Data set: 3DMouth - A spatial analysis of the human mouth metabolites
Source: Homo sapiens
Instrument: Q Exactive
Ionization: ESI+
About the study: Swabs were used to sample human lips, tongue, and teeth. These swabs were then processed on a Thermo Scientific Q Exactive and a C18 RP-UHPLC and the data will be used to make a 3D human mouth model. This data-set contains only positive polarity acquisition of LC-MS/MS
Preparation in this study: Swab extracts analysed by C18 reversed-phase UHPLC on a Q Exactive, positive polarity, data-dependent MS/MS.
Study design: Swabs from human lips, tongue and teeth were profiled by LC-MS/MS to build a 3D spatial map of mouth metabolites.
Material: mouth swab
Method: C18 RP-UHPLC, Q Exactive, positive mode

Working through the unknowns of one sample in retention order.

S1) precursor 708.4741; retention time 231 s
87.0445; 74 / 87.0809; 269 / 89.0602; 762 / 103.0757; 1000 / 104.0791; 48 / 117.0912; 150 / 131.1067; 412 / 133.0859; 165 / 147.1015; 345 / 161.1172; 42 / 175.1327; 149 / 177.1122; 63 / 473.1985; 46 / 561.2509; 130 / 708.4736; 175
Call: Likely formula C32H66O15 ([M+NH4]+, ion C32H70NO15+). Likely class: Organooxygen compounds.
Assigned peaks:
  87.0445 C4H7O2+
  87.0809 C5H11O+
  89.0602 C4H9O2+
  103.0757 C5H11O2+
  117.0912 C6H13O2+
  131.1067 C7H15O2+
  133.0859 C6H13O3+
  147.1015 C7H15O3+
  161.1172 C8H17O3+
  175.1327 C9H19O3+
  177.1122 C8H17O4+
  708.4736 precursor

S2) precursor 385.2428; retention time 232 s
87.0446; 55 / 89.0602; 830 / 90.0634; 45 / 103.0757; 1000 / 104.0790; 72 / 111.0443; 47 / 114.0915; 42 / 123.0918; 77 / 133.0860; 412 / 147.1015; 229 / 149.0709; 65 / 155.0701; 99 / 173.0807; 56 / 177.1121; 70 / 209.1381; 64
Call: [M+H]+ of C17H36O9; best candidate, uncertain: COCCOCCOCCOCCOCCOCCOCCOCCO. Likely class: Organooxygen compounds.
Chance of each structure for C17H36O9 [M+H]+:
  COCCOCCOCCOCCOCCOCCOCCOCCO 0.52
  something else 0.48
Assigned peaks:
  87.0446 C4H7O2+
  89.0602 C4H9O2+
  103.0757 C5H11O2+
  111.0443 C6H7O2+
  133.0860 C6H13O3+
  147.1015 C7H15O3+
  173.0807 C8H13O4+
  177.1121 C8H17O4+
  209.1381 C9H21O5+

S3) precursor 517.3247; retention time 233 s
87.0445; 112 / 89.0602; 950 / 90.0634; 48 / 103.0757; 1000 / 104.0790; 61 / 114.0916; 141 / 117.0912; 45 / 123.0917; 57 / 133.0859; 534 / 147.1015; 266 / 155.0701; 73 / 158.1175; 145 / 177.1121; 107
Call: Ion formula probably C23H49O12+. This scan alone may not settle the call.
Chance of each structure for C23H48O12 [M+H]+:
  COCCOCCOCCOCCOCCOCCOCCOCCOCCOCCOCCO 0.42
  something else 0.58
Assigned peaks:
  87.0445 C4H7O2+
  89.0602 C4H9O2+
  103.0757 C5H11O2+
  117.0912 C6H13O2+
  133.0859 C6H13O3+
  147.1015 C7H15O3+
  177.1121 C8H17O4+

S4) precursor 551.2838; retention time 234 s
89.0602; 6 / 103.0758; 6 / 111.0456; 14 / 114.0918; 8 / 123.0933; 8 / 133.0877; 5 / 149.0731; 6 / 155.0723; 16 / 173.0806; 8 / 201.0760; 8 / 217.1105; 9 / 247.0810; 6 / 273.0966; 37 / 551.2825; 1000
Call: Likely formula C24H48O11 ([M+K]+, ion C24H48KO11+). This ion alone may not settle the call.
Assigned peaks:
  89.0602 C4H9O2+
  103.0758 C5H11O2+
  149.0731 C8H14K+
  173.0806 C8H13O4+
  201.0760 C9H13O5+
  247.0810 C10H15O7+
  273.0966 C12H17O7+
  551.2825 precursor

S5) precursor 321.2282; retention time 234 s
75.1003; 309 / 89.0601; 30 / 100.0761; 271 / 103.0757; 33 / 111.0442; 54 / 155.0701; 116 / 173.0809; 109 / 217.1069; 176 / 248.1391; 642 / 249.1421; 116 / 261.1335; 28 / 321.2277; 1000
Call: [M+H]+ of C17H28N4O2; a weak lead is CCN(CC)C(=O)Nc1ccc(C)c(NC(=O)N(CC)CC)c1 or something close to it.
Chance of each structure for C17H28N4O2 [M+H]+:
  CCN(CC)C(=O)Nc1ccc(C)c(NC(=O)N(CC)CC)c1 0.31
  CCN(CC)C(=O)Nc1cccc(NC(=O)N(CC)CC)c1C 0.04
  something else 0.65
Assigned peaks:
  100.0761 C5H10NO+
  103.0757 C5H11O2+
  111.0442 C6H7O2+
  248.1391 C13H18N3O2+ loss of C4H11N
  321.2277 precursor

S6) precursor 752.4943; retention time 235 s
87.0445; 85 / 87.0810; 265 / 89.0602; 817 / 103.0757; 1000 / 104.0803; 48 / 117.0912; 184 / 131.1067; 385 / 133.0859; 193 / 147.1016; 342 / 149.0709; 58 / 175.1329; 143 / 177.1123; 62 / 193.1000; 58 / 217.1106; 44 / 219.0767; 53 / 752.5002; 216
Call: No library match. Formula: undetermined. Low-mass fragments fit 103.0757 C5H11O2+, 89.0602 C4H9O2+, 87.0810 C5H11O+, 87.0445 C4H7O2+.

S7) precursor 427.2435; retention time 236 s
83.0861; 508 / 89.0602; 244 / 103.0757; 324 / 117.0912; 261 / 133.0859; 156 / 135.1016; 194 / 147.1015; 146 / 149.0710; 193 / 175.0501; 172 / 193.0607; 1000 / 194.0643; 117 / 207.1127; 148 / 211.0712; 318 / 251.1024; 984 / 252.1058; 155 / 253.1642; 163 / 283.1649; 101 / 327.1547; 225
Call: Ion formula probably C21H35N2O7+.
Assigned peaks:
  83.0861 C6H11+
  89.0602 C4H9O2+
  103.0757 C5H11O2+
  117.0912 C6H13O2+
  133.0859 C6H13O3+
  135.1016 C6H15O3+
  147.1015 C7H15O3+
  149.0710 C8H9N2O+
  175.0501 C9H7N2O2+
  193.0607 C9H9N2O3+
  207.1127 C11H15N2O2+
  211.0712 C9H11N2O4+
  251.1024 C12H15N2O4+
  253.1642 C11H25O6+
  283.1649 C14H23N2O4+
  327.1547 C15H23N2O6+

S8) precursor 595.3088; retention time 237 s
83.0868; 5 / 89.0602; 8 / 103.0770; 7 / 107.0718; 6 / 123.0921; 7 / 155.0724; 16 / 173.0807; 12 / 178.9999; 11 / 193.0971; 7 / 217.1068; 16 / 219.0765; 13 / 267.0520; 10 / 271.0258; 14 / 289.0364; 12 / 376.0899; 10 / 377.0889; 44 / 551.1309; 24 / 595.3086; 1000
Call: The ion is C26H52KO12+. This ion alone may not settle the call.

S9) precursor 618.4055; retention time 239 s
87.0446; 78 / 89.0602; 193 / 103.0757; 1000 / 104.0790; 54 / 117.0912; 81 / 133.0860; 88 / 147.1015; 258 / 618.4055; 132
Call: [M+NH4]+ of C28H56O13; best candidate, uncertain: C=CCOCCOCCOCCOCCOCCOCCOCCOCCOCCOCCOCCOCCOC.
Chance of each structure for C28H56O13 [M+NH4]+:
  C=CCOCCOCCOCCOCCOCCOCCOCCOCCOCCOCCOCCOCCOC 0.57
  COCCOCCOCCOCCOCCOCCOCCOCCOCCOCCOCCOC1CCCCO1 0.05
  C=COCCCOCCOCCOCCOCCOCCOCCOCCOCCOCCOCCOCCOC 0.03
  something else 0.35
Assigned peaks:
  87.0446 C4H7O2+
  89.0602 C4H9O2+
  103.0757 C5H11O2+
  117.0912 C6H13O2+
  133.0860 C6H13O3+
  147.1015 C7H15O3+
  618.4055 precursor

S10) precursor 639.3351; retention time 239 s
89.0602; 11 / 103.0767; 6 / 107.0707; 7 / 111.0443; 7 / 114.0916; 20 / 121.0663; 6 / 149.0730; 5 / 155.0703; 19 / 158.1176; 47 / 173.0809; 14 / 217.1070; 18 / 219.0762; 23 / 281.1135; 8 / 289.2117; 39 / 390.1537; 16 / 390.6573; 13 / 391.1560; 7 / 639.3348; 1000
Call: The ion is C28H56KO13+. This ion alone may not settle the call.

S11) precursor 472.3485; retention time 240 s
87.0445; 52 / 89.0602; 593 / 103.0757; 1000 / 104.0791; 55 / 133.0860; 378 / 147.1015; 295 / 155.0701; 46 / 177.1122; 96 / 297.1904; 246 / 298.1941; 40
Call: Ion formula probably C22H50NO9+. This spectrum alone may not be enough to confirm it.
Chance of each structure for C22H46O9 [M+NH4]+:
  CCCCCCOCCOCCOCCOCCOCCOCCOCCOCCO 0.10
  CCC(C)CCOCCOCCOCCOCCOCCOCCOCCOCCO 0.04
  something else 0.86
Assigned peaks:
  87.0445 C4H7O2+
  89.0602 C4H9O2+
  103.0757 C5H11O2+
  133.0860 C6H13O3+
  147.1015 C7H15O3+
  177.1122 C8H17O4+
  297.1904 C13H29O7+

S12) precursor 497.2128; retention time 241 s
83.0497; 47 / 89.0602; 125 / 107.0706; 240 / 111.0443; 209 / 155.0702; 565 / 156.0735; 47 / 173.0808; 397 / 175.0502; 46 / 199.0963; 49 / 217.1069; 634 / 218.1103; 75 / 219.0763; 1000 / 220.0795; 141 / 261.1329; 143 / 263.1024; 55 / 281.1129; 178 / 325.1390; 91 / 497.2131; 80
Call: Likely magnesium adduct ion: MgC17H37N4O9S+.

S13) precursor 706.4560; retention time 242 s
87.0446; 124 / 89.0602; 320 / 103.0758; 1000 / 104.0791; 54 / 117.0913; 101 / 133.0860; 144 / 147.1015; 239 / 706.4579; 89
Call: Ion formula probably C32H68NO15+.
Chance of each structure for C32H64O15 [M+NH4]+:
  C=CCOCCOCCOCCOCCOCCOCCOCCOCCOCCOCCOCCOCCOCCOCCOC 0.30
  COCCOCCOCCOCCOCCOCCOCCOCCOCCOCCOCCOCCOCCOC1CCCCO1 (in silico) 0.03
  C=C(C)OCCOCCOCCOCCOCCOCCOCCOCCOCCOCCOCCOCCOCCOCCOC (in silico) 0.03
  something else 0.64
Assigned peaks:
  87.0446 C4H7O2+
  89.0602 C4H9O2+
  103.0758 C5H11O2+
  117.0913 C6H13O2+
  133.0860 C6H13O3+
  147.1015 C7H15O3+
  706.4579 precursor

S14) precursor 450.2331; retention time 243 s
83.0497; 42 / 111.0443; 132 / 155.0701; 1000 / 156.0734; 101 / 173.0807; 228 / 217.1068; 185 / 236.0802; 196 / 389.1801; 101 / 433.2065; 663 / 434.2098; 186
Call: Likely 1,4,7,14,17,20-hexaoxacyclohexacosane-8,13,21,26-tetrone, O=C1CCCCC(=O)OCCOCCOC(=O)CCCCC(=O)OCCOCCO1 (C20H32O10, [M+NH4]+). Likely class: Carboxylic acids and derivatives.
Chance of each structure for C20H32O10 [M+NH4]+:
  1,4,7,14,17,20-hexaoxacyclohexacosane-8,13,21,26-tetrone, O=C1CCCCC(=O)OCCOCCOC(=O)CCCCC(=O)OCCOCCO1 0.74
  something else 0.26
Assigned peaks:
  83.0497 C5H7O+
  111.0443 C6H7O2+
  173.0807 C8H13O4+
  217.1068 C10H17O5+
  389.1801 C18H29O9+ loss of C2H7NO
  433.2065 C20H33O10+ loss of NH3

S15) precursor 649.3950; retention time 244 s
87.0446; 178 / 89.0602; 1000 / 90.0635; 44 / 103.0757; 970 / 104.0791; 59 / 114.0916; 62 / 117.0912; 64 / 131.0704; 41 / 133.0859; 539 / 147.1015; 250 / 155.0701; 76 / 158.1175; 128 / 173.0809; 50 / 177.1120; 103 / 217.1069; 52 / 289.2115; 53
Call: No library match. Formula: undetermined. Low-mass fragments fit 103.0757 C5H11O2+, 89.0602 C4H9O2+, 87.0446 C4H7O2+.

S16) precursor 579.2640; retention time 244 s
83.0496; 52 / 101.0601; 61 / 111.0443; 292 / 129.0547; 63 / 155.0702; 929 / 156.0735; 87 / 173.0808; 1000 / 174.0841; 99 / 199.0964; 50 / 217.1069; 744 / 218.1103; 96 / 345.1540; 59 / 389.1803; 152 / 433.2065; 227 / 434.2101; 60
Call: Likely formula C26H42O14 ([M+H]+, ion C26H43O14+).
Chance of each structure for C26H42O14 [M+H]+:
  O=C(O)CCCCC(=O)OCCOCCOC(=O)CCCCC(=O)OCCOCCOC(=O)CCCCC(=O)O (in silico) 0.18
  something else 0.82
Assigned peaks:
  83.0496 C5H7O+
  101.0601 C5H9O2+
  111.0443 C6H7O2+
  129.0547 C6H9O3+
  173.0808 C8H13O4+
  199.0964 C10H15O4+
  217.1069 C10H17O5+
  345.1540 C16H25O8+
  389.1803 C18H29O9+
  433.2065 C20H33O10+

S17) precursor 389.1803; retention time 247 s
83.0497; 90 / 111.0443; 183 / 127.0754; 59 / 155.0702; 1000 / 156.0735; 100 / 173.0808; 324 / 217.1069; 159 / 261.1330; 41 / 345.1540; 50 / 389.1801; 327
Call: Ion formula probably C18H29O9+. Possibly formed in the source.
Assigned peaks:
  83.0497 C5H7O+
  111.0443 C6H7O2+
  127.0754 C7H11O2+
  173.0808 C8H13O4+
  217.1069 C10H17O5+
  261.1330 C12H21O6+
  345.1540 C16H25O8+ loss of C2H4O
  389.1801 precursor

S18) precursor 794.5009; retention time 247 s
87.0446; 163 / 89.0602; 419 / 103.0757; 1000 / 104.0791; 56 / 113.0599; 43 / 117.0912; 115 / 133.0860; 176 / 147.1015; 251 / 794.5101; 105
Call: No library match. Formula: undetermined. Low-mass fragments fit 103.0757 C5H11O2+, 89.0602 C4H9O2+, 87.0446 C4H7O2+.

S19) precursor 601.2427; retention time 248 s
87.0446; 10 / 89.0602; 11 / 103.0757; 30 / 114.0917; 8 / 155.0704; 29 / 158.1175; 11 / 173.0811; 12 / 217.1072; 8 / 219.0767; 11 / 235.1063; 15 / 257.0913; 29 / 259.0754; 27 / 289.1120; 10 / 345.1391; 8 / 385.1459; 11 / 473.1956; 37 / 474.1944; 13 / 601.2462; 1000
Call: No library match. Formula: undetermined. Low-mass fragments fit 114.0917 C6H12NO+, 103.0757 C5H11O2+, 89.0602 C4H9O2+, 87.0446 C4H7O2+.

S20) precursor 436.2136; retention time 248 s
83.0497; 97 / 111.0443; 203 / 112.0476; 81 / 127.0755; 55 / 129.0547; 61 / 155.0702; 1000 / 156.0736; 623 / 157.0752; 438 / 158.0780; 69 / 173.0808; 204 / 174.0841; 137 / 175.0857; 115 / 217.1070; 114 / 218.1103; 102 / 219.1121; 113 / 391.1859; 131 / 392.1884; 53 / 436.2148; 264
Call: Likely magnesium adduct ion: MgC16H34N3O9+.

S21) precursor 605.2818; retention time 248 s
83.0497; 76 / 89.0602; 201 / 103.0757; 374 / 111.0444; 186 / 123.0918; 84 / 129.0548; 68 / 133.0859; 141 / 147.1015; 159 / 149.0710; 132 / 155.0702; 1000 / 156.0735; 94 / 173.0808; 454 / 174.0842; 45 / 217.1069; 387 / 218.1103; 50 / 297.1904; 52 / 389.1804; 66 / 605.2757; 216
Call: Ion formula probably C28H45O14+. This scan alone may not settle the call.
Assigned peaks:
  83.0497 C5H7O+
  89.0602 C4H9O2+
  103.0757 C5H11O2+
  111.0444 C6H7O2+
  129.0548 C6H9O3+
  133.0859 C6H13O3+
  147.1015 C7H15O3+
  173.0808 C8H13O4+
  217.1069 C10H17O5+
  297.1904 C13H29O7+
  389.1804 C18H29O9+
  605.2757 precursor

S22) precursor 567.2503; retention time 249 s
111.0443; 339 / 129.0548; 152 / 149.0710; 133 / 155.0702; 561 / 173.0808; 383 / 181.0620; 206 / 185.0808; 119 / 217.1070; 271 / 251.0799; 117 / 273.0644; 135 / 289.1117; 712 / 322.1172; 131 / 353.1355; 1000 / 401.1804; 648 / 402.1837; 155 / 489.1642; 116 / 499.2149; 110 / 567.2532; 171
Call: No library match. Formula: undetermined.

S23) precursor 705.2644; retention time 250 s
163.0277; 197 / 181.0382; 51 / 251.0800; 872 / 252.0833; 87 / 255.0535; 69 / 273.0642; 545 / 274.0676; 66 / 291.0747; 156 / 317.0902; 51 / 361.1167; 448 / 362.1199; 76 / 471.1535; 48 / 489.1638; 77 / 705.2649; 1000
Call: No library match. Tentative formulas, best first: C35H40F3N2O10+ (score 0.81, explains 100%). Top candidate: [M+H]+ of C35H39F3N2O10. Assuming C35H40F3N2O10+: peaks explained: 489.1638 C25H24F3N2O5+, 471.1535 C25H22F3N2O4+, 273.0642 C15H8F3N2+, 251.0800 C13H10F3N2+.

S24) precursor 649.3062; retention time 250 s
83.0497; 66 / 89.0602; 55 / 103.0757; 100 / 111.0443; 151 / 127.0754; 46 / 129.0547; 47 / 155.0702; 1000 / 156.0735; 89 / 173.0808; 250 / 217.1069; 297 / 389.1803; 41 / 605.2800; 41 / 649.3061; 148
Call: Ion formula probably C30H49O15+.
Chance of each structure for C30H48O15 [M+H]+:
  O=C1CCCCC(=O)OCCOCCOC(=O)CCCCC(=O)OCCOCCOC(=O)CCCCC(=O)OCCOCCO1 (in silico) 0.22
  something else 0.78
Assigned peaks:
  83.0497 C5H7O+
  89.0602 C4H9O2+
  103.0757 C5H11O2+
  111.0443 C6H7O2+
  127.0754 C7H11O2+
  129.0547 C6H9O3+
  173.0808 C8H13O4+
  217.1069 C10H17O5+
  389.1803 C18H29O9+
  605.2800 C28H45O14+ loss of C2H4O
  649.3061 precursor

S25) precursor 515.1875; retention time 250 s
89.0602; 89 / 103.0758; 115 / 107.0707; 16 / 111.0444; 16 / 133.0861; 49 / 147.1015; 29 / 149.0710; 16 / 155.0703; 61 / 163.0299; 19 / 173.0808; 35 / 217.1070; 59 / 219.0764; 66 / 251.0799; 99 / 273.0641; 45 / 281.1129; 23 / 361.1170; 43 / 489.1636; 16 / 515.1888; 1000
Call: Likely formula C22H36O11 ([M+K]+, ion C22H36KO11+). This ion alone may not settle the call.
Assigned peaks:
  89.0602 C4H9O2+
  103.0758 C5H11O2+
  107.0707 C4H11O3+
  111.0444 C6H7O2+
  133.0861 C6H13O3+
  147.1015 C7H15O3+
  173.0808 C8H13O4+
  217.1070 C10H17O5+
  515.1888 precursor
